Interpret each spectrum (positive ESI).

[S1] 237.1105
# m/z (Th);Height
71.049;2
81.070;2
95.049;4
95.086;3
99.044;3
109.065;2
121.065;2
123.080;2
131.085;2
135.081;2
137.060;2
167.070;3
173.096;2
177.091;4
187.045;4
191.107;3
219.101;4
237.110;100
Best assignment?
Mass differences fit H2O to 219.101, C2H4O2 to 177.091. Small ions: 131.085 C10H11+, 95.086 C7H11+, 81.070 C6H9+, 71.049 C4H7O+. It comes off at 1.6 min.

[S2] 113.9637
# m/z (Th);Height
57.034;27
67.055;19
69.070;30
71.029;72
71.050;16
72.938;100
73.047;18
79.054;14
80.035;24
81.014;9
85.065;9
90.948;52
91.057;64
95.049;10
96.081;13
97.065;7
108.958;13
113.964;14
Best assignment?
Probably not a sample metabolite as such: iron adduct ion, FeC2H4NO+. This scan alone may not settle the call. It comes off at 1.6 min.

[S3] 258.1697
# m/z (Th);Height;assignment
95.049;68;C6H7O+
95.086;37;C7H11+
97.065;39;C6H9O+
99.044;93;C5H7O2+
109.065;59;C7H9O+
111.081;50;C7H11O+
123.080;47;
135.080;50;
139.075;82;C8H11O2+
167.070;44;
177.091;42;C11H13O2+
181.086;41;C10H13O3+
183.100;56;
195.102;42;C11H15O3+
205.086;38;
217.038;71;
223.097;100;
241.107;98;
What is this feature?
Ion C13H24NO4+, likely [M+NH4]+ of C13H20O4; structure open. It comes off at 1.7 min.

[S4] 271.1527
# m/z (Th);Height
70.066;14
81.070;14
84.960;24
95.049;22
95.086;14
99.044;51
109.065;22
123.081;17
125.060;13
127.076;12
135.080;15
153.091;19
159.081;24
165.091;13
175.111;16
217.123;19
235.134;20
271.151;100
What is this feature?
Small ions: 127.076 C7H11O2+, 95.086 C7H11+, 81.070 C6H9+, 70.066 C4H8N+. Often a marker: 70.066 (proline immonium); isomers are possible. It comes off at 1.7 min.

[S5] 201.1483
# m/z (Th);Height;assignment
71.049;10;C4H7O+
73.065;8;C4H9O+
81.070;10;C6H9+
93.070;8;C7H9+
95.086;54;C7H11+
97.065;21;C6H9O+
97.101;21;C7H13+
99.044;13;C5H7O2+
99.081;13;C6H11O+
123.081;25;
137.096;7;C9H13O+
140.107;100;
155.107;7;C9H15O2+
158.118;26;
165.091;9;
169.013;9;
183.101;8;
183.138;8;C11H19O2+
What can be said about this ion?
Ion C11H21O3+, likely [M+H]+ of C11H20O3; structure open. It comes off at 1.7 min.

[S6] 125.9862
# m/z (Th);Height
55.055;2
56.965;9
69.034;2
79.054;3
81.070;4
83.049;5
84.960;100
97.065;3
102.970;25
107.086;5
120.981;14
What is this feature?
Probably not a sample metabolite as such: calcium adduct ion, CaC3H4NO2+. It comes off at 1.7 min.

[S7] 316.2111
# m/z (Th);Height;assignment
58.066;12;C3H8N+
81.070;4;C6H9+
84.081;5;C5H10N+
85.065;8;C5H9O+
86.097;9;C5H12N+
87.044;8;C4H7O2+
99.044;8;C5H7O2+
102.091;13;C5H12NO+
115.039;5;C5H7O3+
123.117;10;C9H15+
159.066;20;C7H11O4+
165.055;2;
176.092;23;C7H14NO4+
199.181;2;
216.123;85;C10H18NO4+
217.126;5;
316.211;100;C16H30NO5+ (precursor)
Identity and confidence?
Tentatively COC(=O)CCC(=O)OCCN1C(C)(C)CC(O)CC1(C)C (C16H29NO5, [M+H]+). It comes off at 1.5 min.
Candidates for C16H29NO5 [M+H]+, with the chance of each: 0.63 COC(=O)CCC(=O)OCCN1C(C)(C)CC(O)CC1(C)C | 0.06 C=C(CC(=O)OC)OOCCN1C(C)(C)CC(O)CC1(C)C | 0.03 COC(=O)CCC(=O)OCCN1C(C)(C)CCC(O)C1(C)C | 0.28 something else

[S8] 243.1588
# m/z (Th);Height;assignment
71.050;35;C4H7O+
81.070;30;C6H9+
95.049;100;C6H7O+
99.044;70;C5H7O2+
101.060;30;C5H9O2+
102.091;37;
107.086;39;C8H11+
109.065;60;C7H9O+
121.101;33;
123.080;42;
125.096;27;
149.096;76;
153.091;40;C9H13O2+
155.071;40;C8H11O3+
165.091;27;C10H13O2+
207.138;55;C13H19O2+
215.059;43;
233.070;29;
Best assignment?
Ion C13H23O4+, likely [M+H]+ of C13H22O4; structure open. It comes off at 1.4 min.

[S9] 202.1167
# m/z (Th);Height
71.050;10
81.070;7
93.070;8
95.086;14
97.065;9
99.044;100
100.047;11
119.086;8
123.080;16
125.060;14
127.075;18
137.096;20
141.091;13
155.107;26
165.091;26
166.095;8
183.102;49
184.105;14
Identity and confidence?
Ion C10H17O4+, likely [M+H]+ of C10H16O4; structure open. The selected precursor is its M+1 isotope peak. It comes off at 1.6 min.

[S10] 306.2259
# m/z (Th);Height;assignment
81.070;16;C6H9+
83.049;14;C5H7O+
95.049;51;C6H7O+
97.065;28;C6H9O+
99.044;43;C5H7O2+
101.060;33;C5H9O2+
109.065;33;C7H9O+
119.086;17;C9H11+
123.081;14;
125.096;14;
137.059;53;C8H9O2+
149.096;41;
153.091;69;C9H13O2+
165.091;15;C10H13O2+
207.138;100;C13H19O2+
225.149;95;C13H21O3+
235.134;14;
253.143;39;
Best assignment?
Best ion formula, uncertain: C15H32NO5+. This scan alone may not settle the call. It comes off at 1.4 min.

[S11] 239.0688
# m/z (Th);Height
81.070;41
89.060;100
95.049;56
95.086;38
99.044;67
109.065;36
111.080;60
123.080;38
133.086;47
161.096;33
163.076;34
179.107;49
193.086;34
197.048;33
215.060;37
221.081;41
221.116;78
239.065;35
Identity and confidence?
Small ions: 109.065 C7H9O+, 95.086 C7H11+, 89.060 C4H9O2+, 81.070 C6H9+. Often a marker: 89.060 (polyethylene glycol unit); isomers are possible. It comes off at 1.5 min.

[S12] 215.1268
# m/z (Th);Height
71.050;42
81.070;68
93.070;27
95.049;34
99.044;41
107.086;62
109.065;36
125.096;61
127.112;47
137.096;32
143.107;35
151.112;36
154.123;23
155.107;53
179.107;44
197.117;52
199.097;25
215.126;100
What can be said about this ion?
Mass differences fit H2O to 197.117, 2 H2O to 179.107, C2H4O2 to 155.107, CH2O2 + H2O to 151.112. Small ions: 154.123 C9H16NO+, 107.086 C8H11+, 93.070 C7H9+, 81.070 C6H9+, 71.050 C4H7O+. It comes off at 1.7 min.

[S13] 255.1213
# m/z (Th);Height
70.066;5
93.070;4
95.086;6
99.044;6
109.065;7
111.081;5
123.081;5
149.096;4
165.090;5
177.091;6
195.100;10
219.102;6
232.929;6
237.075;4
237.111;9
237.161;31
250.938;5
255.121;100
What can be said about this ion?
Mass differences fit H2O to 237.111, C2H4O2 to 195.100. Small ions: 99.044 C5H7O2+, 95.086 C7H11+, 93.070 C7H9+, 70.066 C4H8N+. Often a marker: 70.066 (proline immonium); isomers are possible. It comes off at 1.6 min.

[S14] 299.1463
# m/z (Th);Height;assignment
89.060;2;C4H9O2+
95.049;3;C6H7O+
99.044;3;C5H7O2+
109.065;2;C7H9O+
110.992;2;
136.006;2;
138.002;7;
151.075;2;C9H11O2+
154.033;2;
182.012;2;
183.014;1;
184.006;17;
185.012;2;
225.110;2;C10H18NaO4+
241.105;2;C10H18NaO5+
251.126;11;C12H20NaO4+
281.136;16;C13H22NaO5+
299.146;100;C13H24NaO6+ (precursor)
Identity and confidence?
Best ion formula, uncertain: C13H24NaO6+. It comes off at 1.6 min.

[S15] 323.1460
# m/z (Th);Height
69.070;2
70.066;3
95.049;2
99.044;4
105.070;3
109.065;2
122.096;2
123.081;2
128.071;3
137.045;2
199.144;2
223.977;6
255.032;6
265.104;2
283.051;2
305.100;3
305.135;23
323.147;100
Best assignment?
Mass differences fit H2O to 305.135. Small ions: 122.096 C8H12N+, 105.070 C8H9+, 70.066 C4H8N+, 69.070 C5H9+. Ranked ion formulas (unconfirmed): C12H23N2O8+ 0.13. It comes off at 1.5 min.

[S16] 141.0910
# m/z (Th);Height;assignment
55.018;17;C3H3O+
56.965;16;
57.034;13;C3H5O+
67.055;13;C5H7+
72.937;11;
74.097;10;
81.070;30;C6H9+
85.029;12;C4H5O2+
90.948;8;
95.049;56;C6H7O+
95.086;54;C7H11+
97.065;100;C6H9O+
113.096;29;C7H13O+
113.964;31;
123.080;19;
126.031;9;
131.974;15;
141.091;14;C8H13O2+ (precursor)
Annotation?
Ion C8H13O2+, likely [M+H]+ of C8H12O2; structure open. It comes off at 1.6 min.

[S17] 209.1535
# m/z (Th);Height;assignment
71.050;52;C4H7O+
84.960;49;
93.070;32;C7H9+
99.044;70;C5H7O2+
107.086;34;C8H11+
109.065;41;C7H9O+
109.101;26;C8H13+
121.101;31;
123.081;100;
125.060;23;C7H9O2+
131.085;23;C10H11+
133.101;47;
135.080;26;
149.060;27;
149.096;38;
151.076;30;C9H11O2+
151.112;76;C10H15O+
209.154;27;C13H21O2+ (precursor)
Which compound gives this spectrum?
Ion C13H21O2+, likely [M+H]+ of C13H20O2; structure open. It comes off at 1.6 min.

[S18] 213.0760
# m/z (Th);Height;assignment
85.065;18;C5H9O+
93.070;27;C7H9+
95.049;23;C6H7O+
95.086;28;C7H11+
99.044;19;C5H7O2+
107.049;46;C7H7O+
107.086;23;C8H11+
109.065;21;C7H9O+
135.044;20;C8H7O2+
135.081;60;
140.047;79;C7H8O3+•
149.096;18;
153.091;53;
155.070;100;C8H11O3+
163.039;76;C9H7O3+
167.070;23;C9H11O3+
167.107;17;
195.102;30;
What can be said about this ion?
Tentatively Danielone, COc1cc(C(=O)CO)cc(OC)c1O (C10H12O5, [M+H]+). It comes off at 1.7 min.
Candidates for C10H12O5 [M+H]+, with the chance of each: 0.64 Danielone, COc1cc(C(=O)CO)cc(OC)c1O | 0.36 something else

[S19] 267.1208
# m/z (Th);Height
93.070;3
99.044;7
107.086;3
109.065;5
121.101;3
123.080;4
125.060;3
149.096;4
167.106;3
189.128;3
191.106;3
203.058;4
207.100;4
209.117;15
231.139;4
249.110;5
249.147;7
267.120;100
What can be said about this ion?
Mass differences fit H2O to 249.110, C2H4O2 to 207.100. Small ions: 107.086 C8H11+, 93.070 C7H9+. It comes off at 1.7 min.

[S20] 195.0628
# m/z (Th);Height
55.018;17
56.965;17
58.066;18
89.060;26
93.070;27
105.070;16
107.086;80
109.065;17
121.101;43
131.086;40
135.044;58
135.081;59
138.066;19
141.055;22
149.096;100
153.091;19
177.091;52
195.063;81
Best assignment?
Best ion formula, uncertain: C8H12NaO4+. This scan alone may not settle the call. It comes off at 1.4 min.

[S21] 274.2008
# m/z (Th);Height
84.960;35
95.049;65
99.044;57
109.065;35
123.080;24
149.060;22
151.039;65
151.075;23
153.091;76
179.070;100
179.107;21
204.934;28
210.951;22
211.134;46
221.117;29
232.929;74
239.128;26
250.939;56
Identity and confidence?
The ion is C14H28NO4+. This scan alone may not settle the call. Much of the strong signal is not assigned to this ion. It comes off at 1.6 min.

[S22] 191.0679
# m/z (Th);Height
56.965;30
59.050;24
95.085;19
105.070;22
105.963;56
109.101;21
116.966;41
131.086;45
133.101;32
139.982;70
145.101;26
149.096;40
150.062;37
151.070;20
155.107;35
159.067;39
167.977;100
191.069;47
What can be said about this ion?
Best ion formula, uncertain: C9H12NaO3+. This scan alone may not settle the call. Much of the strong signal is not assigned to this ion. It comes off at 1.5 min.

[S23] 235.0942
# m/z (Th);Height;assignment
62.061;23;
74.060;10;
86.060;17;
93.070;6;C7H9+
95.086;5;C7H11+
97.065;11;C6H9O+
100.076;11;
104.071;18;
111.081;12;C7H11O+
116.070;4;
127.075;5;C7H11O2+
139.075;17;C8H11O2+
157.086;23;C8H13O3+
181.123;6;
198.149;12;
199.097;14;C10H15O4+
199.133;5;
235.094;100;C11H16NaO4+ (precursor)
What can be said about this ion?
Ion C11H16NaO4+, likely [M+Na]+ of C11H16O4; structure open. It comes off at 1.7 min.

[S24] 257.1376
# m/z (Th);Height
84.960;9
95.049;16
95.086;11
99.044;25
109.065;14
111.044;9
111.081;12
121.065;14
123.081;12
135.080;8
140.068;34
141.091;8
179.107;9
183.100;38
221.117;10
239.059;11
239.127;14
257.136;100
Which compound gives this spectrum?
Mass differences fit H2O to 239.127, 2 H2O to 221.117, C6H10O4 to 111.081, C6H10O5 to 95.086. Small ions: 95.086 C7H11+. It comes off at 1.5 min.

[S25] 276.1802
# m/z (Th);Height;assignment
95.049;18;C6H7O+
99.044;29;C5H7O2+
107.086;12;C8H11+
109.065;18;C7H9O+
116.034;100;C4H6NO3+
123.080;17;
125.060;14;C7H9O2+
141.091;17;C8H13O2+
149.096;13;
161.060;25;
162.040;56;C5H8NO5+
163.112;13;C11H15O+
165.091;16;C10H13O2+
181.086;20;C10H13O3+
195.102;12;C11H15O3+
223.097;15;
223.133;19;C13H19O3+
241.107;30;
What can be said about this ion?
Tentatively the lipid CAR 6:0;O (C13H25NO5, [M+H]+). This scan alone may not settle the call. It comes off at 1.6 min.

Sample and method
Species: Homo sapiens
MS platform: Q Exactive
Preparation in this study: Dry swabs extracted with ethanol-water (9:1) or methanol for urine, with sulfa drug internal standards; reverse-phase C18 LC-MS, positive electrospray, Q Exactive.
This injection: material: nasal cavity; method: C18 positive ESI, Q Exactive; clinical group: healthy; extract: ethanol-water (9:1)
Dataset: Amerindians UrbanizationGradient
